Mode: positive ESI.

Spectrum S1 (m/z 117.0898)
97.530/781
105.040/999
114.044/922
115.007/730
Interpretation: Best ion formula, uncertain: C6H13O2+. Some main peaks are unassigned, so the spectrum may be mixed. RT = 191 s

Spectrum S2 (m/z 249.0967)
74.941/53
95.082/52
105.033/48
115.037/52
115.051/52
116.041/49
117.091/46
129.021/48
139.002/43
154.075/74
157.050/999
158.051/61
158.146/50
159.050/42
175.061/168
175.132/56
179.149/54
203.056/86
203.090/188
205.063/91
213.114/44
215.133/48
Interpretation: Likely formula C10H16O7 ([M+H]+, ion C10H17O7+). Confidence 0.77. RT = 173 s.
Chance of each structure for C10H16O7 [M+H]+: 5-ethoxy-3-ethoxycarbonyl-3-hydroxy-5-oxopentanoic acid, CCOC(=O)CC(O)(CC(=O)O)C(=O)OCC (0.18); CCOC(=O)CC(O)(CC(=O)OCC)C(=O)O (0.05); something else (0.77)
Assigned peaks: 105.033 = C7H5O+; 117.091 = C6H13O2+; 157.050 = C7H9O4+; 175.061 = C7H11O5+; 203.056 = C8H11O6+; 203.090 = C9H15O5+

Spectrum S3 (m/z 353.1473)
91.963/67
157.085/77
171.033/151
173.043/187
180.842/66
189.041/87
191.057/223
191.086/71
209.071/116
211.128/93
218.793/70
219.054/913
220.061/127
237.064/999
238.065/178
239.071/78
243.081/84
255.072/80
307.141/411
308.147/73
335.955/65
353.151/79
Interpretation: Best ion formula, uncertain: C20H21N2O4+. Confidence 0.71. RT = 154 s.
Assigned peaks: 157.085 = C8H13O3+; 191.086 = C15H11+; 209.071 = C13H9N2O+; 220.061 = C11H10NO4+; 237.064 = C14H9N2O2+; 239.071 = C15H11O3+; 243.081 = C18H11O+; 307.141 = C19H19N2O2+; 353.151 = C20H21N2O4+ (precursor)

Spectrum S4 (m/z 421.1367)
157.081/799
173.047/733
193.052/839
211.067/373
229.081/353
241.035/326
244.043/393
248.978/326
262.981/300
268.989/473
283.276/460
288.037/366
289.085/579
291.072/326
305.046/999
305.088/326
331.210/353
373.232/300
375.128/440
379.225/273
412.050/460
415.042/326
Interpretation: Best ion formula, uncertain: C21H22N2NaO6+. This ion alone may not settle the call. Confidence 0.62. RT = 162 s.
Assigned peaks: 305.088 = C16H14N2NaO3+; 375.128 = C20H20N2NaO4+

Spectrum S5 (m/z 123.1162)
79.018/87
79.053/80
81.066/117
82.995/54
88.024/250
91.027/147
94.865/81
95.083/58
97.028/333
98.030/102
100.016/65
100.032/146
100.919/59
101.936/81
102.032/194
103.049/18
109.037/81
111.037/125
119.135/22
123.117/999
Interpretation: Best ion formula, uncertain: C9H15+. This spectrum alone may not be enough to confirm it. Some main peaks are unassigned, so the spectrum may be mixed. RT = 180 s

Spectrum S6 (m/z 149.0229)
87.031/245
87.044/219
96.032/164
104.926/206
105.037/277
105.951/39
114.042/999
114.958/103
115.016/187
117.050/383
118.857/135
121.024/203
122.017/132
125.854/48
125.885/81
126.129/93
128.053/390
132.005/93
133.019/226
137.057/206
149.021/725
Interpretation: Fragments with one fitting formula: 87.044 C4H7O2+. RT = 167 s

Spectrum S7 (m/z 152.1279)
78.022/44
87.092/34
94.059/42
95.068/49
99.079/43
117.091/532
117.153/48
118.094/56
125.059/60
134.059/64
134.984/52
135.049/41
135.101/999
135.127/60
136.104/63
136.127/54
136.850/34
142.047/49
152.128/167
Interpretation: Likely formula C6H14O3 ([M+NH4]+, ion C6H18NO3+). A better scan would help confirm this. Confidence 0.91. RT = 154 s.
Chance of each structure for C6H14O3 [M+NH4]+: Trimethylolpropane, CCC(CO)(CO)CO (0.22); 1,1'-oxydi-2-propanol, CC(O)COCC(C)O (0.05); something else (0.73)
Assigned peaks: 117.091 = C6H13O2+; 135.101 = C6H15O3+; 152.128 = C6H18NO3+ (precursor)

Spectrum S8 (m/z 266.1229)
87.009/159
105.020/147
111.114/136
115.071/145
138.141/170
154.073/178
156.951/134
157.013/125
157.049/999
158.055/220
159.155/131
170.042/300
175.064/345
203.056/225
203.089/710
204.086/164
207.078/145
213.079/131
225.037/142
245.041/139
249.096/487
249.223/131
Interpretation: Best ion formula, uncertain: C10H20NO7+. This ion alone may not settle the call. RT = 173 s

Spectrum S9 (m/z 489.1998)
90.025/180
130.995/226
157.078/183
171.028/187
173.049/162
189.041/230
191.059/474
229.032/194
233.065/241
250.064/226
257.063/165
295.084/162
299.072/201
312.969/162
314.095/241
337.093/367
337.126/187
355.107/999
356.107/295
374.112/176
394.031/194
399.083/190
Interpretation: Candidate ion formulas, none certain: C23H29N4O8+ 0.11. RT = 188 s

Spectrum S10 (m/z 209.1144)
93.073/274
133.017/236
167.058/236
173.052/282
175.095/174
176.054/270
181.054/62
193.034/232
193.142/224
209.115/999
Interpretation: Best ion formula, uncertain: C10H18NaO3+. This ion alone may not settle the call. Some main peaks are unassigned, so the spectrum may be mixed. RT = 169 s

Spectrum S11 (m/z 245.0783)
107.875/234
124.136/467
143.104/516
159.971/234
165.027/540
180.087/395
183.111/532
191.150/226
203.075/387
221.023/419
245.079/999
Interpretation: Ion formula C12H14NaO4+; adduct and structure open. This ion alone may not settle the call. Some main peaks are unassigned, so the spectrum may be mixed. RT = 165 s

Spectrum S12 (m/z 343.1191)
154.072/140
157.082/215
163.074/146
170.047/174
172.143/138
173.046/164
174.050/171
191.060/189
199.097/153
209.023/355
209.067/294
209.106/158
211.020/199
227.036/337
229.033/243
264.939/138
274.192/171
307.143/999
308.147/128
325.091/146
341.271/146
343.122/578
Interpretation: Losses from the precursor: HCl to 307.143. Fragments with one fitting formula: 172.143 C8H18N3O+. RT = 177 s

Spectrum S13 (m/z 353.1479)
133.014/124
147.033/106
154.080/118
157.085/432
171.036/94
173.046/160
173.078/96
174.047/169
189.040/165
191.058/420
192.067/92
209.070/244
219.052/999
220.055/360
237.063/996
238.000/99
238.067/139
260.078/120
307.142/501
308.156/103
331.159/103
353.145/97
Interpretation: Best ion formula, uncertain: C20H21N2O4+. Confidence 0.71. RT = 188 s.
Assigned peaks: 157.085 = C8H13O3+; 192.067 = C10H10NO3+; 209.070 = C13H9N2O+; 307.142 = C19H19N2O2+; 353.145 = C20H21N2O4+ (precursor)

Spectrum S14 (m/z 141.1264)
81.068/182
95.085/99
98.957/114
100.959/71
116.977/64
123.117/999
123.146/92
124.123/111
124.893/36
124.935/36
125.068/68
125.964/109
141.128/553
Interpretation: Losses from the precursor: H2O to 123.117. Candidate ion formulas, none certain: C9H17O+ 0.78. Top candidate: [M+H]+ of C9H16O. If C9H17O+: fragment formulas: 123.117 C9H15+, 95.085 C7H11+. RT = 180 s

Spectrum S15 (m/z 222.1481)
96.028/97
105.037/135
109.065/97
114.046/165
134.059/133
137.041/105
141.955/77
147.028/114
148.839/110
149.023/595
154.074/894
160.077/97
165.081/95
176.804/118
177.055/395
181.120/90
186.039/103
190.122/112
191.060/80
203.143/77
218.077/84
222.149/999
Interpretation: Losses from the precursor: CH4O to 190.122. RT = 179 s

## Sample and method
Organism listed for the study: Homo sapiens
MS platform: maXis
Study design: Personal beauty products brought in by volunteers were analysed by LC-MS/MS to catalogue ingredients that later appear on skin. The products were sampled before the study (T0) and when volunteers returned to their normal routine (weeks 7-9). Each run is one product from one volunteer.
Method: UPLC-Q-TOF maXis positive mode
Material: personal beauty product
Project: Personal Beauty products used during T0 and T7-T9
